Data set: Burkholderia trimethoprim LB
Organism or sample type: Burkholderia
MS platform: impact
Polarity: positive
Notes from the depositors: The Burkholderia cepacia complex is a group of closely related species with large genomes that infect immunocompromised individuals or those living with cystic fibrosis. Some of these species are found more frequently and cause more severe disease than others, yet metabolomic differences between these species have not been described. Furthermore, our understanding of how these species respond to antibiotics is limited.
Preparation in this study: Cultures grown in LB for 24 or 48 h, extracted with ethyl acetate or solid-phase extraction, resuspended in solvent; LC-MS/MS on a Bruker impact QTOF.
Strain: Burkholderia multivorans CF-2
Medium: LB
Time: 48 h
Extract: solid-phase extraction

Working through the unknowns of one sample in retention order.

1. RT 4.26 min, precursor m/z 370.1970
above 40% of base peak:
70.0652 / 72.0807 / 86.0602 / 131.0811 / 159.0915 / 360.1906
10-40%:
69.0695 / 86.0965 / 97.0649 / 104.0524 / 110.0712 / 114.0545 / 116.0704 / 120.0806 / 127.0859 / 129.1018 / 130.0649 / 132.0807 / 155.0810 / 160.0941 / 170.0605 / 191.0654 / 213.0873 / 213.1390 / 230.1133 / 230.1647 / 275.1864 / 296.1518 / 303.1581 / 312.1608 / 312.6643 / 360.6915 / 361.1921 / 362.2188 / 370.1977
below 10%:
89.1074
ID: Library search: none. Formula: undetermined. Fragments with one fitting formula: 159.0915 C10H11N2+, 155.0810 C7H11N2O2+, 131.0811 C5H11N2O2+, 114.0545 C5H8NO2+, 110.0712 C5H8N3+, 86.0602 C4H8NO+, 72.0807 C4H10N+, 70.0652 C4H8N+.

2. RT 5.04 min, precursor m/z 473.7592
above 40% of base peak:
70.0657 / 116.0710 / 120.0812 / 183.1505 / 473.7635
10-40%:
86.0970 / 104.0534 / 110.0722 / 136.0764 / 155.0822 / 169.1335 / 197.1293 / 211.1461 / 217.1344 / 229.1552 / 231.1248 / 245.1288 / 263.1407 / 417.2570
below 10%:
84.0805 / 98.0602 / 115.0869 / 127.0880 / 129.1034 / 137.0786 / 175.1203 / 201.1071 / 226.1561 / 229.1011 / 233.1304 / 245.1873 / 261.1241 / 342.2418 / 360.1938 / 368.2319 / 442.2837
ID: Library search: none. Formula: undetermined. Fragments with one fitting formula: 169.1335 C9H17N2O+, 116.0710 C5H10NO2+, 115.0869 C5H11N2O+, 98.0602 C5H8NO+, 86.0970 C5H12N+, 84.0805 C5H10N+, 70.0657 C4H8N+.

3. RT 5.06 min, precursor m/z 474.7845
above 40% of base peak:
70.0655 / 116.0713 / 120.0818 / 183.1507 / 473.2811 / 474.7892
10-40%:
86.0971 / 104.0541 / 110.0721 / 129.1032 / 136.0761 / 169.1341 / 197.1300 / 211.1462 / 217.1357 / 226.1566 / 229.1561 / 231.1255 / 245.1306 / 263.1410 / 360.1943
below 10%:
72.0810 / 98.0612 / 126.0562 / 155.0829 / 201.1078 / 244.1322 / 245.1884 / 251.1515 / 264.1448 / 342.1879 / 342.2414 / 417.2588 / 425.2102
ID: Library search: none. Formula: undetermined. Fragments with one fitting formula: 136.0761 C8H10NO+, 72.0810 C4H10N+, 70.0655 C4H8N+.

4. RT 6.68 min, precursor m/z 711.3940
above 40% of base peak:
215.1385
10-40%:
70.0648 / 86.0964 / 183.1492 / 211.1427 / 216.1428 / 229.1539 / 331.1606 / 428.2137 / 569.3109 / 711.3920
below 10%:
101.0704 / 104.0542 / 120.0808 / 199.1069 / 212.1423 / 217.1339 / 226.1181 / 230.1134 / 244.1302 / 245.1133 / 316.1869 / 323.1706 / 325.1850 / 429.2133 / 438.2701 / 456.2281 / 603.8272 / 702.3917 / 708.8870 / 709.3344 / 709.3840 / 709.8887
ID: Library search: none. Formula: undetermined. Fragments with one fitting formula: 101.0704 C4H9N2O+, 86.0964 C5H12N+, 70.0648 C4H8N+.

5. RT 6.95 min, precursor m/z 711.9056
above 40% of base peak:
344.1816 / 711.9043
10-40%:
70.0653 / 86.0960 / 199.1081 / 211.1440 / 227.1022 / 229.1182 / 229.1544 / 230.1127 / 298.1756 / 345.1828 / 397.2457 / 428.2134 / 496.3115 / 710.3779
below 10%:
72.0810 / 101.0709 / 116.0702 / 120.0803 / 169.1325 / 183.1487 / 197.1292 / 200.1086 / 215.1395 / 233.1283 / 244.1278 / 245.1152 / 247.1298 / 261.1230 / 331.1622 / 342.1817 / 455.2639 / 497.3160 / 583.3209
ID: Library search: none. Formula: undetermined. Fragments with one fitting formula: 116.0702 C5H10NO2+, 101.0709 C4H9N2O+, 86.0960 C5H12N+, 70.0653 C4H8N+.

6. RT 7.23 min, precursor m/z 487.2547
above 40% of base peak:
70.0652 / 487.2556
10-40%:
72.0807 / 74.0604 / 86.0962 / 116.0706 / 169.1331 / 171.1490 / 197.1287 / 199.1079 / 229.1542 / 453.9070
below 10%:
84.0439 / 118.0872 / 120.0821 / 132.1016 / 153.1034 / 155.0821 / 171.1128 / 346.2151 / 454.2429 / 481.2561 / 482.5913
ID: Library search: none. Formula: undetermined. Fragments with one fitting formula: 171.1490 C9H19N2O+, 171.1128 C8H15N2O2+, 169.1331 C9H17N2O+, 116.0706 C5H10NO2+, 86.0962 C5H12N+, 74.0604 C3H8NO+, 72.0807 C4H10N+, 70.0652 C4H8N+.
